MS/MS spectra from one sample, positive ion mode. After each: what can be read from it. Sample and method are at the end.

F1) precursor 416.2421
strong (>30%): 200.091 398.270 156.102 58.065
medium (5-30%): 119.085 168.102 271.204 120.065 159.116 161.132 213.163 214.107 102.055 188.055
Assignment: Likely formula C24H33NO5 ([M+H]+, ion C24H34NO5+). Confidence 0.79. RT = 10.1 min.
Assigned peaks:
- m/z 214.107 C10H16NO4+
- m/z 213.163 C16H21+
- m/z 200.091 C9H14NO4+
- m/z 188.055 C7H10NO5+
- m/z 168.102 C9H14NO2+
- m/z 161.132 C12H17+
- m/z 159.116 C12H15+
- m/z 156.102 C8H14NO2+
- m/z 120.065 C4H10NO3+
- m/z 119.085 C9H11+
- m/z 102.055 C4H8NO2+
- m/z 58.065 C3H8N+

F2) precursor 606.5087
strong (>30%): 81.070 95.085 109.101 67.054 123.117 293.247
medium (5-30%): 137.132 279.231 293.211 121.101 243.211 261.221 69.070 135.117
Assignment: Tentative composition C37H68NO5+. A better scan would help confirm this. Confidence 0.72. RT = 9.9 min.
Assigned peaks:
- m/z 293.247 C19H33O2+
- m/z 293.211 C18H29O3+
- m/z 279.231 C18H31O2+
- m/z 261.221 C18H29O+
- m/z 243.211 C18H27+
- m/z 137.132 C10H17+
- m/z 135.117 C10H15+
- m/z 123.117 C9H15+
- m/z 121.101 C9H13+
- m/z 109.101 C8H13+
- m/z 95.085 C7H11+
- m/z 81.070 C6H9+
- m/z 69.070 C5H9+
- m/z 67.054 C5H7+

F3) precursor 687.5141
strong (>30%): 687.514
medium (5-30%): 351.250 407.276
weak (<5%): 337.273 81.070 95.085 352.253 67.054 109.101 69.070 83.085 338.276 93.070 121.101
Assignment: Likely formula C40H72O7 ([M+Na]+, ion C40H72NaO7+). Another ion of the same compound would help confirm this. Confidence 0.90. RT = 10.0 min.
Assigned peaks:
- m/z 687.514 C40H72NaO7+ (precursor)
- m/z 407.276 C22H40NaO5+
- m/z 351.250 C19H36NaO4+
- m/z 337.273 C21H37O3+
- m/z 121.101 C9H13+
- m/z 109.101 C8H13+
- m/z 95.085 C7H11+
- m/z 93.070 C7H9+
- m/z 83.085 C6H11+
- m/z 81.070 C6H9+
- m/z 69.070 C5H9+
- m/z 67.054 C5H7+

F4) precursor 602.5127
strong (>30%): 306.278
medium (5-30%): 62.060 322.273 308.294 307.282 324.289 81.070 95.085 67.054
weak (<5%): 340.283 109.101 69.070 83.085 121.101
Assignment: Tentative composition C38H68NO4+. A better scan would help confirm this. Confidence 0.77. RT = 10.1 min.
Assigned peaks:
- m/z 324.289 C20H38NO2+
- m/z 322.273 C20H36NO2+
- m/z 308.294 C20H38NO+
- m/z 306.278 C20H36NO+
- m/z 95.085 C7H11+
- m/z 81.070 C6H9+
- m/z 67.054 C5H7+
- m/z 62.060 C2H8NO+

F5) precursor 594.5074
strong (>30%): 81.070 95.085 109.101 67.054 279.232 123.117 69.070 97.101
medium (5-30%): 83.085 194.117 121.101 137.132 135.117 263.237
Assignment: Tentative composition C36H68NO5+. Confidence 0.88. RT = 10.0 min.
Assigned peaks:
- m/z 279.232 C18H31O2+
- m/z 263.237 C18H31O+
- m/z 194.117 C11H16NO2+
- m/z 137.132 C10H17+
- m/z 135.117 C10H15+
- m/z 123.117 C9H15+
- m/z 121.101 C9H13+
- m/z 109.101 C8H13+
- m/z 97.101 C7H13+
- m/z 95.085 C7H11+
- m/z 83.085 C6H11+
- m/z 81.070 C6H9+
- m/z 69.070 C5H9+
- m/z 67.054 C5H7+

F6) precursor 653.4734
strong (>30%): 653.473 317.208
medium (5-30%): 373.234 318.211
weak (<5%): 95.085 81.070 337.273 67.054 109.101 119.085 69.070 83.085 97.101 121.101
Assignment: Likely formula C39H66O6 ([M+Na]+, ion C39H66NaO6+). Confidence 0.76. RT = 10.1 min.
Assigned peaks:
- m/z 653.473 C39H66NaO6+ (precursor)
- m/z 373.234 C21H34NaO4+
- m/z 337.273 C21H37O3+
- m/z 317.208 C18H30NaO3+
- m/z 119.085 C9H11+
- m/z 109.101 C8H13+
- m/z 95.085 C7H11+
- m/z 83.085 C6H11+
- m/z 81.070 C6H9+
- m/z 69.070 C5H9+
- m/z 67.054 C5H7+

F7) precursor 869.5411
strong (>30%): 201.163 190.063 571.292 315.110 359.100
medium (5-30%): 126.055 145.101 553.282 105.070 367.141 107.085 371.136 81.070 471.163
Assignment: Low-mass fragments fit 145.101 C11H13+, 126.055 C6H8NO2+, 107.085 C8H11+, 105.070 C8H9+, 81.070 C6H9+. Formula: undetermined. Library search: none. RT = 10.0 min

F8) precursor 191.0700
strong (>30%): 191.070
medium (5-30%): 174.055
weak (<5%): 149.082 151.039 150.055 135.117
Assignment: Composition C11H11O3+; not identified further. A better scan would help confirm this. RT = 10.0 min

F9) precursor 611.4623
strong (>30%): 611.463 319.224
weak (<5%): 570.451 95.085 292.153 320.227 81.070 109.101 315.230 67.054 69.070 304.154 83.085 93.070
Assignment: Low-mass fragments fit 109.101 C8H13+, 95.085 C7H11+, 81.070 C6H9+, 69.070 C5H9+, 67.054 C5H7+. Formula: undetermined. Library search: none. RT = 9.9 min

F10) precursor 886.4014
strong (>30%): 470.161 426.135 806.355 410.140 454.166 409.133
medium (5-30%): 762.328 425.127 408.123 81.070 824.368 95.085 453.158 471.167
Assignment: Low-mass fragments fit 95.085 C7H11+, 81.070 C6H9+. Formula: undetermined. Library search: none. RT = 9.9 min

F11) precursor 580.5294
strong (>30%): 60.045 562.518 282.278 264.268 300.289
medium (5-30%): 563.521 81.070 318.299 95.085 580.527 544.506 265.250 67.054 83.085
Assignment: Tentatively the lipid Cer 36:2;O3 (C36H69NO4, [M+H]+). Confidence 0.51. RT = 10.1 min.
Assigned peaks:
- m/z 580.527 C36H70NO4+ (precursor)
- m/z 562.518 C36H68NO3+
- m/z 544.506 C36H66NO2+
- m/z 318.299 C18H40NO3+
- m/z 300.289 C18H38NO2+
- m/z 282.278 C18H36NO+
- m/z 264.268 C18H34N+
- m/z 95.085 C7H11+
- m/z 83.085 C6H11+
- m/z 81.070 C6H9+
- m/z 67.054 C5H7+
- m/z 60.045 C2H6NO+

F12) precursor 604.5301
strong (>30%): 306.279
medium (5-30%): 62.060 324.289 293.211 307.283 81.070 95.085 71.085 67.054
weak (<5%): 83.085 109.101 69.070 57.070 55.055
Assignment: Ranked ion formulas (unconfirmed): C38H70NO4+, score 0.64. Under C38H70NO4+: fragments: 324.289 C20H38NO2+, 306.279 C20H36NO+, 293.211 C18H29O3+, 109.101 C8H13+, 95.085 C7H11+, 83.085 C6H11+, 81.070 C6H9+, 71.085 C5H11+, 69.070 C5H9+, 67.054 C5H7+. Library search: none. RT = 9.9 min

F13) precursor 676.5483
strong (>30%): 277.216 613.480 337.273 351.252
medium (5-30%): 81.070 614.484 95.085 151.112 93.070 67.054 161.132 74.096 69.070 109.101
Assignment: Ranked ion formulas (unconfirmed): C41H74NO6+, score 0.54. Under C41H74NO6+: fragment formulas: 613.480 C39H65O5+, 351.252 C21H35O4+, 337.273 C21H37O3+, 277.216 C18H29O2+, 161.132 C12H17+, 151.112 C10H15O+, 109.101 C8H13+, 95.085 C7H11+, 93.070 C7H9+, 81.070 C6H9+, 69.070 C5H9+, 67.054 C5H7+. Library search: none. RT = 10.1 min

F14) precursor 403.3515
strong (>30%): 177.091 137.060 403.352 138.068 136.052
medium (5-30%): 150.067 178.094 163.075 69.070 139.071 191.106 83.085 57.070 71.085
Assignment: Low-mass fragments fit 137.060 C8H9O2+, 83.085 C6H11+, 71.085 C5H11+, 69.070 C5H9+, 57.070 C4H9+. Ranked ion formulas (unconfirmed): C22H47N2O4+, score 0.32. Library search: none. RT = 10.1 min

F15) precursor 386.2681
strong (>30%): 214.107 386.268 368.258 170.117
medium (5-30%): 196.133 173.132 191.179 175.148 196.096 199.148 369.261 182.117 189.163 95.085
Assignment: Likely formula C24H35NO3 ([M+H]+, ion C24H36NO3+). Confidence 0.92. RT = 9.9 min.
Assigned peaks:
- m/z 386.268 C24H36NO3+ (precursor)
- m/z 368.258 C24H34NO2+
- m/z 199.148 C15H19+
- m/z 196.133 C11H18NO2+
- m/z 196.096 C10H14NO3+
- m/z 191.179 C14H23+
- m/z 189.163 C14H21+
- m/z 182.117 C10H16NO2+
- m/z 175.148 C13H19+
- m/z 173.132 C13H17+
- m/z 170.117 C9H16NO2+
- m/z 95.085 C7H11+

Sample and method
Organism or sample type: Alternaria
Mass spectrometer: Q Exactive
Method: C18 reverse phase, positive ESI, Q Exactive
Time: 3 weeks
Extract: ethyl acetate
Material: fungal culture extract
Project: Chemical and Genetic Fungal Diversity
Keywords: LCMS, ALTERNARIA
